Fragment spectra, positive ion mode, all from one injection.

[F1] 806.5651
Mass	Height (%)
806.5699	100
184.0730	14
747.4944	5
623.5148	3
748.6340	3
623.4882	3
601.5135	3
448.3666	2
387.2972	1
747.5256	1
Best ion formula, uncertain: C46H81NO8P+. Elutes at 485 s.

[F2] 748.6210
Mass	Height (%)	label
748.6207	100	C42H87NO7P+ (precursor)
184.0735	20	C5H15NO4P+
607.5681	19	C39H75O4+ loss of C3H12NO3P
607.5295	2
Probably PC O-34:0, C42H86NO7P, as [M+H]+. Elutes at 466 s.

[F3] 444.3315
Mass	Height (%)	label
427.3061	100	C24H43O6+ loss of NH3
444.3326	65	C24H46NO6+ (precursor)
315.1840	17
315.1715	13
121.0668	12
Tentatively CC(C)(C)CC(C)(C)c1ccc(OCCOCCOCCOCCOCCO)cc1 (C24H42O6, [M+NH4]+). Class: Benzene and substituted derivatives. This scan alone may not settle the call. Elutes at 454 s.
Chance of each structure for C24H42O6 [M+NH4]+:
- 69% CC(C)(C)CC(C)(C)c1ccc(OCCOCCOCCOCCOCCO)cc1
- 31% something else

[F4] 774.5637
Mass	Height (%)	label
774.5675	100	C42H81NO9P+ (precursor)
385.2753	21
390.2780	10	C20H41NO4P+
184.0739	8	C5H15NO4P+
633.5256	5	C36H74O6P+ loss of C6H7NO3
185.0778	2
508.2861	1
760.5817	1
292.3045	1
A weak lead: PS O-36:2, C42H80NO9P, [M+H]+. Elutes at 403 s.

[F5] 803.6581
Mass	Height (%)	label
803.6625	100	C45H92N2O7P+ (precursor)
184.0734	28	C5H15NO4P+
786.5938	5
787.6089	2
387.2953	2
787.5824	1
413.2672	1
785.6469	1
124.9989	1
Best ion formula, uncertain: C45H92N2O7P+. This scan alone may not settle the call. Elutes at 417 s.

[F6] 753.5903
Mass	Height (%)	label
753.5875	100	C41H83N2NaO6P+ (precursor)
694.5173	30	C38H74NNaO6P+ loss of C3H9N
570.5201	22
694.5583	3
580.5359	2
751.1987	2
612.5251	1
86.0954	1
Probably SM 36:1;O2, C41H83N2O6P, as [M+Na]+. Elutes at 388 s.

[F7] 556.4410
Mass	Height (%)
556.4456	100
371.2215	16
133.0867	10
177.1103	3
Best ion formula, uncertain: C28H62NO9+. Elutes at 459 s.

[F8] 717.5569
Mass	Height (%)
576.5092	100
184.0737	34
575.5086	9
Best ion formula, uncertain: C40H79NO7P+. The selected precursor is its M+1 isotope peak. Elutes at 385 s.

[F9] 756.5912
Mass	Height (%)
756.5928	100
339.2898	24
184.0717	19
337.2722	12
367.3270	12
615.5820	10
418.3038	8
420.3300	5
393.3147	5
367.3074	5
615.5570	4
The ion is C43H83NO7P+. Elutes at 465 s.

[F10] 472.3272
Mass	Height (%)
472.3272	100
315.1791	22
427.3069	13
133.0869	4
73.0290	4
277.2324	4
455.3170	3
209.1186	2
Precursor loses CH3NO to 427.3069. Small ions: 133.0869 C6H13O3+, 73.0290 C3H5O2+. Formula: undetermined. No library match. Elutes at 461 s.

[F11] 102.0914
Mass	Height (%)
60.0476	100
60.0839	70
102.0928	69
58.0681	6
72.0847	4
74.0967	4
Best ion formula, uncertain: C5H12NO+. Elutes at 466 s.

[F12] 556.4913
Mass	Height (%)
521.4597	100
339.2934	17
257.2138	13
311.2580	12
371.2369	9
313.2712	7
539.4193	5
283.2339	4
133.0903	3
Formula candidates: C33H66NO5+, score 0.61. Under C33H66NO5+: assigned ions: 521.4597 C33H61O4+, 311.2580 C19H35O3+, 257.2138 C15H29O3+. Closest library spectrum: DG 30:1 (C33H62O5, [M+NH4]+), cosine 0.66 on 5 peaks; too weak to name it. Elutes at 412 s.

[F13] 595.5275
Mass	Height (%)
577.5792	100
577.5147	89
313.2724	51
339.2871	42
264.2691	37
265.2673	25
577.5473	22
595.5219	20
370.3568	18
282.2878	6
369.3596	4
The ion is C37H71O5+. Elutes at 475 s.

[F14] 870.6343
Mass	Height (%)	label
870.6345	100	C50H90NNaO7P+ (precursor)
811.5590	20
812.6152	17	C50H85O6P+•
687.5753	5
184.0738	4
812.6731	4
810.5945	2
811.6356	1	C49H89NaO5P+ loss of CHNO2
810.5382	1
665.6057	1
810.6255	1
Best ion formula, uncertain: C50H90NNaO7P+. Class: Glycerophospholipids. This scan alone may not settle the call. Elutes at 453 s.

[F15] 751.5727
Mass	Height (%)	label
751.5739	100	C41H81N2NaO6P+ (precursor)
692.5005	31	C38H72NNaO6P+ loss of C3H9N
568.5076	21	C36H67NNaO2+ loss of C5H14NO4P
Likely formula C41H81N2O6P ([M+Na]+, ion C41H81N2NaO6P+). Class: Sphingolipids. Elutes at 359 s.

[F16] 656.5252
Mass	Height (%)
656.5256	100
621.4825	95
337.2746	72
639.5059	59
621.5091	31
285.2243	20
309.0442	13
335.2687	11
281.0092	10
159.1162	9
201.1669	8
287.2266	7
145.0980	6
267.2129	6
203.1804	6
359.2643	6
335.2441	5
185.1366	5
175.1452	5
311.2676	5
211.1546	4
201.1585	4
The ion is C41H70NO5+. This scan alone may not settle the call. Elutes at 413 s.

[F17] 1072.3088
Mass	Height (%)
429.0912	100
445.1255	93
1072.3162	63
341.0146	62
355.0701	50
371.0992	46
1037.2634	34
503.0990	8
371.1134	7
Likely siloxane background ion. Elutes at 460 s.

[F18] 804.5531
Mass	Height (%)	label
804.5590	100	C46H79NO8P+ (precursor)
414.2704	14
413.2667	11	C19H42O7P+
621.4902	9
184.0731	6	C9H12O4+•
745.4980	5
385.2719	4	C18H42O6P+
745.4731	4
642.6448	3
799.6909	3
746.6185	3
745.4464	2
420.3227	2
641.6366	2
746.5948	2
146.9805	2
786.5915	1
640.6027	1	C43H78NO2+ loss of C3HO6P
621.6122	1
599.4728	1	C38H63O5+
322.3495	1	C22H44N+
795.6508	1
Best ion formula, uncertain: C46H79NO8P+. Class: Glycerophospholipids. Elutes at 457 s.

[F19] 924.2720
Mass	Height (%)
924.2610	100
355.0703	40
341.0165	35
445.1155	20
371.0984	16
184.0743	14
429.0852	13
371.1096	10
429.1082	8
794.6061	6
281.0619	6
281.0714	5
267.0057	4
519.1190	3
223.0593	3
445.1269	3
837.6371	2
Likely siloxane background ion. This scan alone may not settle the call. Elutes at 404 s.

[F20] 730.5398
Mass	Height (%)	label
589.5204	100	C38H69O4+ loss of C2H8NO4P
184.0716	24
Best ion formula, uncertain: C40H77NO8P+. Class: Glycerophospholipids. Elutes at 402 s.

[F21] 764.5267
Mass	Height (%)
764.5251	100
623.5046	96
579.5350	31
The ion is C43H75NO8P+. Elutes at 375 s.

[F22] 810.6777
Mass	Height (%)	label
792.6725	100	C48H90NO7+ loss of H2O
751.5820	57
630.6202	44	C42H80NO2+ loss of C6H12O6
627.5892	31
264.2700	25	C18H34N+
184.0739	24	C9H12O4+•
612.6111	13	C42H78NO+ loss of C6H14O7
648.6324	6	C42H82NO3+ loss of C6H10O5
750.5783	5
626.5848	5
A weak lead: HexCer 42:2;O2, C48H91NO8, [M+H]+. Elutes at 471 s.

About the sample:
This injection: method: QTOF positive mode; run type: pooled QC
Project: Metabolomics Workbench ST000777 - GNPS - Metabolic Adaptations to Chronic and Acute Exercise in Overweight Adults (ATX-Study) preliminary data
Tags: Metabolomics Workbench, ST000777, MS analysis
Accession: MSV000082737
